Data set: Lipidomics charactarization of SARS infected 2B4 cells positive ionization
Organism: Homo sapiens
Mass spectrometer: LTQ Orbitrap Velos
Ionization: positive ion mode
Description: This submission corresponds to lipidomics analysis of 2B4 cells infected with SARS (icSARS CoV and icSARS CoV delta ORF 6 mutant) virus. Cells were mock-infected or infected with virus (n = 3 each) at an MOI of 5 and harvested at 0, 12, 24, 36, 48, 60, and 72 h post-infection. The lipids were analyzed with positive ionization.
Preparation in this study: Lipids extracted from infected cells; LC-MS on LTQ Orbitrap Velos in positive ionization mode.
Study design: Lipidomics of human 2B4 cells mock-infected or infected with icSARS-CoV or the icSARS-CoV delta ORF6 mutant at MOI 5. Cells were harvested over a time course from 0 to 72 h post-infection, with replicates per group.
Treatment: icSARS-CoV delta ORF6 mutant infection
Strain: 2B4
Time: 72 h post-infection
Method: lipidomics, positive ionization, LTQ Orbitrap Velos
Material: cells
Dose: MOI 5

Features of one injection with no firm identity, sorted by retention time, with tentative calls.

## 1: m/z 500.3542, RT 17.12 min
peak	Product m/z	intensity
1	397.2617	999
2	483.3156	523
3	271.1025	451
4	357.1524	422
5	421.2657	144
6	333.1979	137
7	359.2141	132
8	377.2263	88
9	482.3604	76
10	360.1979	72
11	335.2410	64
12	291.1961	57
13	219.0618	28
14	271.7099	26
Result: The ion is C27H50NO7+. A better scan would help confirm this.

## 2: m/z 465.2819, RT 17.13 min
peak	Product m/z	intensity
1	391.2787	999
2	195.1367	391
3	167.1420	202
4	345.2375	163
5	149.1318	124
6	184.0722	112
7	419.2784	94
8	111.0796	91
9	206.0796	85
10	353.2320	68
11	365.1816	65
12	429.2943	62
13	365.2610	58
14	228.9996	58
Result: Losses from the precursor: C2H2O3 to 391.2787. Candidate ion formulas, none certain: C27H37N4O3+, score 0.10.

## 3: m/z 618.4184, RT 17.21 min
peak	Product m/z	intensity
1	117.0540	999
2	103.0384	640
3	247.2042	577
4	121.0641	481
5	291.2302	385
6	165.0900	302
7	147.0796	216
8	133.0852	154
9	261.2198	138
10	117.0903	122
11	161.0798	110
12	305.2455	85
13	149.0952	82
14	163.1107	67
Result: [M+NH4]+ of C32H56O10; a weak lead is CCCCCCCCCc1ccc(OCCOCCOCCOCCOCCOCCOCCOCC(=O)OC)cc1 or something close to it.
Chance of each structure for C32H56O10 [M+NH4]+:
  CCCCCCCCCc1ccc(OCCOCCOCCOCCOCCOCCOCCOCC(=O)OC)cc1: 35%
  CCCCCCCCCc1ccc(OCCOCCOCCOCCOCCOCCOCCOCCC(=O)O)cc1: 23%
  other: 42%
Annotated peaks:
  m/z 103.0384 C4H7O3+
  m/z 117.0540 C5H9O3+
  m/z 117.0903 C6H13O2+
  m/z 121.0641 C8H9O+
  m/z 133.0852 C6H13O3+
  m/z 147.0796 C10H11O+
  m/z 149.0952 C10H13O+
  m/z 161.0798 C7H13O4+
  m/z 163.1107 C11H15O+
  m/z 165.0900 C10H13O2+
  m/z 247.2042 C17H27O+
  m/z 261.2198 C18H29O+
  m/z 291.2302 C19H31O2+
  m/z 305.2455 C20H33O2+

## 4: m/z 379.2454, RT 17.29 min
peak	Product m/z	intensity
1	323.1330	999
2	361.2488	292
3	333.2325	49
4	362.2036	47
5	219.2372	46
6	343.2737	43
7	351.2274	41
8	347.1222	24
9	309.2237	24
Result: Tentative composition C22H35O5+. A better scan would help confirm this. Some main peaks are unassigned, so the spectrum may be mixed.

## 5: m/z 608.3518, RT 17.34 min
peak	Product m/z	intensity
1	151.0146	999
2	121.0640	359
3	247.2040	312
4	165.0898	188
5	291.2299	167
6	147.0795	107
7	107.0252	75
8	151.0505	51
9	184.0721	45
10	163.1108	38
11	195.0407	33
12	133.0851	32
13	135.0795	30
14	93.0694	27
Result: Candidate ion formulas, none certain: C29H55NO10P+, score 0.14.

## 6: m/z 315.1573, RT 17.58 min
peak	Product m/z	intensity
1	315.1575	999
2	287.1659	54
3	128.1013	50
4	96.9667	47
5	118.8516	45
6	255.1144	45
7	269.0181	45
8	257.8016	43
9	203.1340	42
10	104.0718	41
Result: Tentative composition C19H23O4+. A better scan would help confirm this.

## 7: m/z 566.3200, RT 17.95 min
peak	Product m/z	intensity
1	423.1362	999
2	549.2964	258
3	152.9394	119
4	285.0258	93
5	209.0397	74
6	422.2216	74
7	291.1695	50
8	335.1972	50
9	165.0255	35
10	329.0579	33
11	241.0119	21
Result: Losses from the precursor: NH3 to 549.2964. Candidate ion formulas, none certain: C32H44N3O6+, score 0.35.

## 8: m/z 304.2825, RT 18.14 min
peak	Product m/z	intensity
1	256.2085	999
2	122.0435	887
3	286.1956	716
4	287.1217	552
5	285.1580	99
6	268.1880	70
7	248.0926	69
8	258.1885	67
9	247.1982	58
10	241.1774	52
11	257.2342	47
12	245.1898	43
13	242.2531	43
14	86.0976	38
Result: The ion is C17H38NO3+. A better scan would help confirm this. Some main peaks are unassigned, so the spectrum may be mixed.

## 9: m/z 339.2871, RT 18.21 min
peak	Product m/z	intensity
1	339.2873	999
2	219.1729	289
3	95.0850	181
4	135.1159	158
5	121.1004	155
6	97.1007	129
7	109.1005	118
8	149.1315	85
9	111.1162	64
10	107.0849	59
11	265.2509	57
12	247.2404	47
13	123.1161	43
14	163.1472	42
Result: The ion is C21H39O3+.
Annotated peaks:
  m/z 95.0850 C7H11+
  m/z 97.1007 C7H13+
  m/z 107.0849 C8H11+
  m/z 109.1005 C8H13+
  m/z 111.1162 C8H15+
  m/z 121.1004 C9H13+
  m/z 123.1161 C9H15+
  m/z 135.1159 C10H15+
  m/z 149.1315 C11H17+
  m/z 163.1472 C12H19+
  m/z 247.2404 C18H31+ loss of C3H8O3
  m/z 265.2509 C18H33O+ loss of C3H6O2
  m/z 339.2873 C21H39O3+ precursor

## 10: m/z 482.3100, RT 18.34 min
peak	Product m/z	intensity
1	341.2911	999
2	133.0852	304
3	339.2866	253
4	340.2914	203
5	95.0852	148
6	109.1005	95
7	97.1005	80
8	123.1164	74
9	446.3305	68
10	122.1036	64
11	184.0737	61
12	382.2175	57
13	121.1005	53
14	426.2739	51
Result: Losses from the precursor: C2H8NO4P to 341.2911. Small ions: 97.1005 C7H13+.

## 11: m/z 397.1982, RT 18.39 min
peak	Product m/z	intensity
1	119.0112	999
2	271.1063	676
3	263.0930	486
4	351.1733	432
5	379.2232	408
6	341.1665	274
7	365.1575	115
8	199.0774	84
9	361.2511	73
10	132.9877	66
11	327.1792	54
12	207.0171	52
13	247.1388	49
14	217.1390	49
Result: The ion is C24H29O5+. A better scan would help confirm this. Some main peaks are unassigned, so the spectrum may be mixed.

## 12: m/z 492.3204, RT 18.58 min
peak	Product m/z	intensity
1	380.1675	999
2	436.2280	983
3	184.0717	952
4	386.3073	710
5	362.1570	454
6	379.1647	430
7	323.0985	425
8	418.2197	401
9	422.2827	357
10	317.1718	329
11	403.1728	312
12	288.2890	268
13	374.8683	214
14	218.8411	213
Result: Tentative composition C28H47NO4P+. This ion alone may not settle the call.

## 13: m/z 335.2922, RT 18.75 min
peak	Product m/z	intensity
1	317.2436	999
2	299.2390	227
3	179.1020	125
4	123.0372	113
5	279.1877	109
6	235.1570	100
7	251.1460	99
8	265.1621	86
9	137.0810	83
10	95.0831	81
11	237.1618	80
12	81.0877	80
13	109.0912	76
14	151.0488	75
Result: The ion is C22H39O2+. A better scan would help confirm this. Some main peaks are unassigned, so the spectrum may be mixed.

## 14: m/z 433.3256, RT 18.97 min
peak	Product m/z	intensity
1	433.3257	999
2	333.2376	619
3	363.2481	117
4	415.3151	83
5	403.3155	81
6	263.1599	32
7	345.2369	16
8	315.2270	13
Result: Losses from the precursor: H2O to 415.3151, CH2O to 403.3155. Candidate ion formulas, none certain: C22H45N2O6+, score 0.55; C25H46NaO4+, score 0.13. Top candidate: [M+H]+ of C22H44N2O6. If C22H45N2O6+: assigned ions: 415.3151 C22H43N2O5+, 403.3155 C21H43N2O5+, 363.2481 C17H35N2O6+, 263.1599 C11H23N2O5+.

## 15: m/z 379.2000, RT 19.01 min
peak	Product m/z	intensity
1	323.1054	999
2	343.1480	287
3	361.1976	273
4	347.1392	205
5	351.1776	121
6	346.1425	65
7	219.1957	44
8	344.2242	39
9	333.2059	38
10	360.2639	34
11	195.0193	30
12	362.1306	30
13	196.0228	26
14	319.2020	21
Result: Tentative composition C20H33ClNaO3+. This ion alone may not settle the call. Some main peaks are unassigned, so the spectrum may be mixed.

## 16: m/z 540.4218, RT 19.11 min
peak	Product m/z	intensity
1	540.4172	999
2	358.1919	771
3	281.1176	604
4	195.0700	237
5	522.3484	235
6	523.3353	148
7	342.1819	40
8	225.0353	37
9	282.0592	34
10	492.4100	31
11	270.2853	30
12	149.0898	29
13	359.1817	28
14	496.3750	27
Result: Tentative composition C31H58NO6+.

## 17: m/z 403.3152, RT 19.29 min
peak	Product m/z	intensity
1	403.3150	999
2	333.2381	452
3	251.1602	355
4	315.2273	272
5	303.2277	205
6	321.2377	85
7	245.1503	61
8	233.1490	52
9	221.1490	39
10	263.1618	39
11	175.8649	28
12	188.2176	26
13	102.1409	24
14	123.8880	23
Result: Candidate ion formulas, none certain: C21H43N2O5+, score 0.69; C26H43O3+, score 0.23. Top candidate: [M+H]+ of C21H42N2O5. If C21H43N2O5+: fragments: 333.2381 C16H33N2O5+, 315.2273 C16H31N2O4+, 263.1618 C11H23N2O5+, 251.1602 C10H23N2O5+, 245.1503 C11H21N2O4+, 233.1490 C10H21N2O4+, 221.1490 C9H21N2O4+.

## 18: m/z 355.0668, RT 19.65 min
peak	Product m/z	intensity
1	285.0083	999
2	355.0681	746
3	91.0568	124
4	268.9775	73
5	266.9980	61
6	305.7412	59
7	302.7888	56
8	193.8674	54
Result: Reads as siloxane background ion.

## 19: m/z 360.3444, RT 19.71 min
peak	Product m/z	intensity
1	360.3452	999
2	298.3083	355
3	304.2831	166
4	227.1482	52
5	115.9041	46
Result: Tentative composition C21H46NO3+.
Annotated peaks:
  m/z 298.3083 C19H40NO+ loss of C2H6O2
  m/z 304.2831 C17H38NO3+ loss of C4H8
  m/z 360.3452 C21H46NO3+ precursor

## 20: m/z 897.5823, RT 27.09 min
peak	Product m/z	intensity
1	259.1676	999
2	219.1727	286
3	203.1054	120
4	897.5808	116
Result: Tentative composition C49H86O12P+. This ion alone may not settle the call.
Annotated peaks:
  m/z 203.1054 C13H15O2+
  m/z 219.1727 C15H23O+
  m/z 259.1676 C17H23O2+
  m/z 897.5808 C49H86O12P+ precursor

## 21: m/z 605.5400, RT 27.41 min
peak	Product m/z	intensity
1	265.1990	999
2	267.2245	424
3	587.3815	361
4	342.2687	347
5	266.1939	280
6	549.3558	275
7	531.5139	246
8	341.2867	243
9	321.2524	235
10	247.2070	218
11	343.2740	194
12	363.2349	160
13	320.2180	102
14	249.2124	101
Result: The ion is C39H73O4+. A better scan would help confirm this.

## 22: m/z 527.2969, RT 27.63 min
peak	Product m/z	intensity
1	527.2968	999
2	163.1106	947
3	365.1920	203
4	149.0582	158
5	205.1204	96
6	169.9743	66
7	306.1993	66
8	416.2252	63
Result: Ion C31H43O7+, likely [M+H]+ of C31H42O7; structure open.
Chance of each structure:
  CC(C)(C)c1cc(CCC(=O)OCC2(COC(=O)CCc3ccc(O)c(C(C)(C)C)c3)COC2)ccc1O as [M+H]+ (in silico): 17%
  CC(C)(C)c1cc(CCC(=O)OCC(CO)(CO)COC(=O)CCc2ccc(O)c(C(C)(C)C)c2)ccc1O as [M+H-H2O]+: 10%
  other: 73%
Annotated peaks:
  m/z 149.0582 C9H9O2+
  m/z 163.1106 C11H15O+
  m/z 205.1204 C13H17O2+
  m/z 365.1920 C20H29O6+
  m/z 527.2968 C31H43O7+ precursor

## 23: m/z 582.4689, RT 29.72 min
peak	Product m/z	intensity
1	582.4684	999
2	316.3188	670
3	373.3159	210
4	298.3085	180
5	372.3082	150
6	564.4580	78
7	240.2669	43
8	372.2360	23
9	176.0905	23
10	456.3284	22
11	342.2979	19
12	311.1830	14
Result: Losses from the precursor: H2O to 564.4580. Candidate ion formulas, none certain: C34H64NO6+, score 0.89. Top candidate: [M+H]+ of C34H63NO6. If C34H64NO6+: assigned ions: 564.4580 C34H62NO5+, 372.3082 C21H42NO4+, 316.3188 C19H42NO2+, 298.3085 C19H40NO+, 240.2669 C16H34N+.

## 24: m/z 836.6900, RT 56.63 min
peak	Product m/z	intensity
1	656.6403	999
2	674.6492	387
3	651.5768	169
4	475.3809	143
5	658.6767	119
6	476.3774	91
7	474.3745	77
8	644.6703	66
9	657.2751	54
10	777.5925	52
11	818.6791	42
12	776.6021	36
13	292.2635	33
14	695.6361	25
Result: Tentatively the lipid HexCer 44:3;O2 (C50H93NO8, [M+H]+). A better scan would help confirm this.
Annotated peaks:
  m/z 474.3745 C26H52NO6+
  m/z 475.3809 C30H51O4+
  m/z 644.6703 C44H86NO+
  m/z 658.6767 C45H88NO+
  m/z 674.6492 C44H84NO3+
  m/z 818.6791 C50H92NO7+ loss of H2O

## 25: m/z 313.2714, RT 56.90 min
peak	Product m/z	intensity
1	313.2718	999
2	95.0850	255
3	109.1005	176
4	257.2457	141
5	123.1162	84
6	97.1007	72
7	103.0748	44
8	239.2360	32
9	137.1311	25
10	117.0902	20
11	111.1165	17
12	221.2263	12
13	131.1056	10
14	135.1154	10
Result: Likely the lipid MG 16:0 (C19H38O4, [M+H-H2O]+).
Annotated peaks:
  m/z 95.0850 C7H11+
  m/z 97.1007 C7H13+
  m/z 103.0748 C5H11O2+
  m/z 109.1005 C8H13+
  m/z 111.1165 C8H15+
  m/z 117.0902 C6H13O2+
  m/z 123.1162 C9H15+
  m/z 137.1311 C10H17+
  m/z 221.2263 C16H29+ loss of C3H8O3
  m/z 239.2360 C16H31O+ loss of C3H6O2
  m/z 257.2457 C16H33O2+ loss of C3H4O
  m/z 313.2718 C19H37O3+ precursor

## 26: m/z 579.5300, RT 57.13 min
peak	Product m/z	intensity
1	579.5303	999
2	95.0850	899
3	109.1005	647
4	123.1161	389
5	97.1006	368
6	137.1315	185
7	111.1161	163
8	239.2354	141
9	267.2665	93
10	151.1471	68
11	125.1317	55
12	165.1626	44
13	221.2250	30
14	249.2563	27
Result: Tentative composition C37H71O4+.
Annotated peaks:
  m/z 95.0850 C7H11+
  m/z 97.1006 C7H13+
  m/z 109.1005 C8H13+
  m/z 111.1161 C8H15+
  m/z 123.1161 C9H15+
  m/z 125.1317 C9H17+
  m/z 137.1315 C10H17+
  m/z 151.1471 C11H19+
  m/z 165.1626 C12H21+
  m/z 239.2354 C16H31O+
  m/z 267.2665 C18H35O+
  m/z 579.5303 C37H71O4+ precursor

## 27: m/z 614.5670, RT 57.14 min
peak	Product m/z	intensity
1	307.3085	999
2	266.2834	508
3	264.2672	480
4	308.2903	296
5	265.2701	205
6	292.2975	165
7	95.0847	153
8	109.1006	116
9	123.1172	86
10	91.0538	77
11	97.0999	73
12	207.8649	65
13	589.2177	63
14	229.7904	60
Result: Tentative composition C37H76NO5+. A better scan would help confirm this.
Annotated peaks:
  m/z 91.0538 C7H7+
  m/z 95.0847 C7H11+
  m/z 97.0999 C7H13+
  m/z 109.1006 C8H13+
  m/z 123.1172 C9H15+
  m/z 264.2672 C18H34N+
  m/z 266.2834 C18H36N+
  m/z 292.2975 C20H38N+
  m/z 308.2903 C20H38NO+

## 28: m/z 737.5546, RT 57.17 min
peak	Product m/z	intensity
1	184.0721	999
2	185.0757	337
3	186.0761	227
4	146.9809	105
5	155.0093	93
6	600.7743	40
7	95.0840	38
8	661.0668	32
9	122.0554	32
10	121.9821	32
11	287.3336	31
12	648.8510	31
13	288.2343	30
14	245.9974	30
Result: Likely the lipid SM 37:5;O2 (C42H77N2O6P, [M+H]+).
Annotated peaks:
  m/z 184.0721 C5H15NO4P+

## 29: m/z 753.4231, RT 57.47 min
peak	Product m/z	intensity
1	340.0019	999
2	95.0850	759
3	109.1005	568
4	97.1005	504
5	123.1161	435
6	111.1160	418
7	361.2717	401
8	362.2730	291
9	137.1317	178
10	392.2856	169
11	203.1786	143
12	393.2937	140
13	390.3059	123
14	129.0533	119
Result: Small ions: 111.1160 C8H15+, 97.1005 C7H13+.
